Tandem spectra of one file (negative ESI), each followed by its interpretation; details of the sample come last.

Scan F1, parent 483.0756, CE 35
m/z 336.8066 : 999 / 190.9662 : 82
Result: Reads as inorganic or metal-containing ion. The spectrum may be mixed. Elutes at 6348 s.

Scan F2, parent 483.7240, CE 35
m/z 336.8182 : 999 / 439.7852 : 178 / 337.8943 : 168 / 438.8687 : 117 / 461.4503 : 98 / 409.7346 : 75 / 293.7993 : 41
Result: Reads as inorganic or metal-containing ion. The spectrum may be mixed. Elutes at 6348 s.

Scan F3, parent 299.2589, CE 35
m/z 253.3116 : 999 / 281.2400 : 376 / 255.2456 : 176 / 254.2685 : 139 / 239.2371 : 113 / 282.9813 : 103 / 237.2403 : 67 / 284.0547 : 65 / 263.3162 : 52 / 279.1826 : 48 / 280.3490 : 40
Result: Losses from the precursor: C2H4O2 to 239.2371. Ion formula C18H35O3-; adduct and structure open. Much of the strong signal is not assigned to this ion. Elutes at 6177 s.

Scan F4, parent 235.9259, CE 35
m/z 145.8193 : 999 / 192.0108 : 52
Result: Reads as inorganic or metal-containing ion. Elutes at 6330 s.

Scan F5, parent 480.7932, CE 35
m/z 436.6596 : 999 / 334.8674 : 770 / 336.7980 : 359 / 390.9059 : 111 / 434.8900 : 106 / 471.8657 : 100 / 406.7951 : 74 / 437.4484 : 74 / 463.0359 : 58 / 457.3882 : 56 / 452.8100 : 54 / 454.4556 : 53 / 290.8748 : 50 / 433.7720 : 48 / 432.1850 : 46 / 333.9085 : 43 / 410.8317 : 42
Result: Reads as inorganic or metal-containing ion. The spectrum may be mixed. Elutes at 6317 s.

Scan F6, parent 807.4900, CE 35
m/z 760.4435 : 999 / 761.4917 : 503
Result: Best ion formula, uncertain: C44H71O13-. Elutes at 6059 s.

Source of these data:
Listed for the study as a whole: Petroselinum crispum, blank sample
Mass spectrometer: LTQ-FT (Thermo Fisher Scientific)
This injection: treatment: cultivation shelf grown, 15N labeled; cultivar: Paramount; tissue: shoot; organism: Petroselinum crispum
Project: LC-MS analysis of parsley
Repository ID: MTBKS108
